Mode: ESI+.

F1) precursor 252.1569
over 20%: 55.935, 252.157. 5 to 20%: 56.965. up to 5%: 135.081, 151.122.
Tentative composition C12H23NNaO3+. This ion alone may not settle the call. tR 491 s.

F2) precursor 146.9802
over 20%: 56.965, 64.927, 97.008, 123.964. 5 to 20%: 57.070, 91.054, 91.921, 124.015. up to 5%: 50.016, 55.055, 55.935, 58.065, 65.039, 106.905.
Likely inorganic or metal-containing ion. tR 488 s.

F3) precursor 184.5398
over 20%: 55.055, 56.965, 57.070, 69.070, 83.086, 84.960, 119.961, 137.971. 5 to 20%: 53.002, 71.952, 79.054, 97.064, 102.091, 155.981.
No annotation. tR 490 s.

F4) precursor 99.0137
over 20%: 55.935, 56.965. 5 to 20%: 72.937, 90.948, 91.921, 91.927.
Likely inorganic or metal-containing ion. tR 487 s.

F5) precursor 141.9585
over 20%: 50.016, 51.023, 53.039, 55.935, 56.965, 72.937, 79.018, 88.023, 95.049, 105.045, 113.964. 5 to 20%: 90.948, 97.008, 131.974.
Probably not a sample metabolite as such: iron adduct ion, FeC3H4NO2+. tR 490 s.

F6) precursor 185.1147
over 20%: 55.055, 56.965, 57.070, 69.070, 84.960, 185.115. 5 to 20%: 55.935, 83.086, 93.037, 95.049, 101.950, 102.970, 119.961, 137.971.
Tentative composition C8H18NaO3+. This scan alone may not settle the call. tR 491 s.
Peak formulas, by exact mass: 185.115: precursor; 83.086: C6H11+; 69.070: C5H9+; 57.070: C4H9+; 55.055: C4H7+

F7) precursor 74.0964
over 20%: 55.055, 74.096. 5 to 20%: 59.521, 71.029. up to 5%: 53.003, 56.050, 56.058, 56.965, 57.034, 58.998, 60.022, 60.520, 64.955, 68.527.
Tentative composition C4H12N+. tR 485 s.

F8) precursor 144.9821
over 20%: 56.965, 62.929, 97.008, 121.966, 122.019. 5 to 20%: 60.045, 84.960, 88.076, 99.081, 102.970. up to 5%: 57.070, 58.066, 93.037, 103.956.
Unknown. tR 492 s.

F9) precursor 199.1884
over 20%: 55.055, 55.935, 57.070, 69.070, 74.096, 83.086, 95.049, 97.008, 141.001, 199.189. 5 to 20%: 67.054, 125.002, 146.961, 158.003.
Likely formula C12H23NO ([M+H]+, ion C12H24NO+). The selected precursor is its M+1 isotope peak. tR 492 s.

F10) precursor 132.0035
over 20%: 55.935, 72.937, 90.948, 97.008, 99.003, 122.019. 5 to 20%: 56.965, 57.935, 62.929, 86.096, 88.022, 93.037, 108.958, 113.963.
No confident match or formula. tR 486 s.

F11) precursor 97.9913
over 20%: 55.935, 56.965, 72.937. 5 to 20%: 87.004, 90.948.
Likely inorganic or metal-containing ion. tR 492 s.

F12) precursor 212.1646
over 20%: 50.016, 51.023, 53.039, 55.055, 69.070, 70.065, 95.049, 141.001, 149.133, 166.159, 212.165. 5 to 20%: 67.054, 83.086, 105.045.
The ion is C12H22NO2+. This scan alone may not settle the call. tR 490 s.
Peak formulas, by exact mass: 212.165: precursor; 166.159: C11H20N+; 149.133: C11H17+; 95.049: C6H7O+; 83.086: C6H11+; 70.065: C4H8N+; 69.070: C5H9+; 67.054: C5H7+; 55.055: C4H7+; 53.039: C4H5+; 51.023: C4H3+; 50.016: C4H2+•

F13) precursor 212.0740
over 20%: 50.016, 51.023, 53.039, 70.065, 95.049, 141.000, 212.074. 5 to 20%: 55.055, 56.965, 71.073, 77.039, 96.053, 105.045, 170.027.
Tentative composition C10H14NO2S+. tR 485 s.
Peak formulas, by exact mass: 212.074: precursor; 170.027: C7H8NO2S+; 141.000: C6H5O2S+; 95.049: C6H7O+; 77.039: C6H5+; 70.065: C4H8N+; 55.055: C4H7+; 53.039: C4H5+; 51.023: C4H3+; 50.016: C4H2+•
Candidates for C10H13NO2S [M+H]+, with the chance of each: 1-(benzenesulfonyl)pyrrolidine, O=S(=O)(c1ccccc1)N1CCCC1 44%; not listed 56%

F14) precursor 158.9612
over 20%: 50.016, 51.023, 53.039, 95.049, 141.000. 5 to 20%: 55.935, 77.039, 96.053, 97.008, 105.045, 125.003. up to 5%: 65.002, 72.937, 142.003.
Unknown. tR 485 s.

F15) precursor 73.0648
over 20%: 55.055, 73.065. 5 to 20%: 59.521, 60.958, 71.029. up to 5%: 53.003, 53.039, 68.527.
Likely formula C4H8O ([M+H]+, ion C4H9O+). tR 486 s.
Peak formulas, by exact mass: 73.065: precursor; 55.055: C4H7+
Candidates for C4H8O [M+H]+, with the chance of each: Tetrahydrofuran, C1CCOC1 34%; Butanone, CCC(C)=O 8%; 2-methylpropanal, CC(C)C=O 6%; Cyclobutanol, OC1CCC1 3%; not listed 49%

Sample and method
Organism or sample type: Homo sapiens
Mass spectrometer: Q Exactive
Clinical group: first episode psychosis
Material: plasma
Project: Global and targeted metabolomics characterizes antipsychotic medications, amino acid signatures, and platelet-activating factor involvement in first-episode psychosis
